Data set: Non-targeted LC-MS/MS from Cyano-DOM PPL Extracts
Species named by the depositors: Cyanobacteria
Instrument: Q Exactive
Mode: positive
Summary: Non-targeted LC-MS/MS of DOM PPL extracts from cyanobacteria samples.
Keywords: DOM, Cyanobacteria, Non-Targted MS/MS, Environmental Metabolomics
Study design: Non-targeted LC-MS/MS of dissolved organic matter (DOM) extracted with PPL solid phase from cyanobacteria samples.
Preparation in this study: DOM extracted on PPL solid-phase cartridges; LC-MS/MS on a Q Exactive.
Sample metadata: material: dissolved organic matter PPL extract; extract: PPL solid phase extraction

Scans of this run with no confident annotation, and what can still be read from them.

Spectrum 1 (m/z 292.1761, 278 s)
115.076	100	C6H11O2+
97.065	65	C6H9O+
125.060	18	C7H9O2+
101.060	17	C5H9O2+
113.060	14	C6H9O2+
57.034	10	C3H5O+
143.070	10	C7H11O3+
169.086	10
69.070	10	C5H9+
109.065	8	C7H9O+
Ion C13H26NO6+, likely [M+NH4]+ of C13H22O6; structure open. (p = 0.86)

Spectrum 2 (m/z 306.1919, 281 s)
97.065	100	C6H9O+
113.060	79	C6H9O2+
111.044	67	C6H7O2+
111.081	62	C7H11O+
99.044	59	C5H7O2+
123.081	50	C8H11O+
101.060	50	C5H9O2+
137.060	39	C8H9O2+
95.086	36	C7H11+
289.083	33
Ion C14H28NO6+, likely [M+NH4]+ of C14H24O6; structure open. This scan alone may not settle the call. (p = 0.90)

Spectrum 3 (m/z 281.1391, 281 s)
217.105	100
235.133	77	C14H19O3+ loss of CH2O2
263.128	72	C15H19O4+ loss of H2O
281.142	46	precursor
175.112	45	C12H15O+
175.058	43
221.117	42	C13H17O3+ loss of C2H4O2
217.123	41	C14H17O2+ loss of CH2O2 + H2O
203.106	37	C13H15O2+ loss of C2H6O3
111.044	33	C6H7O2+
Ion C15H21O5+, likely [M+H]+ of C15H20O5; structure open. (p = 0.85)
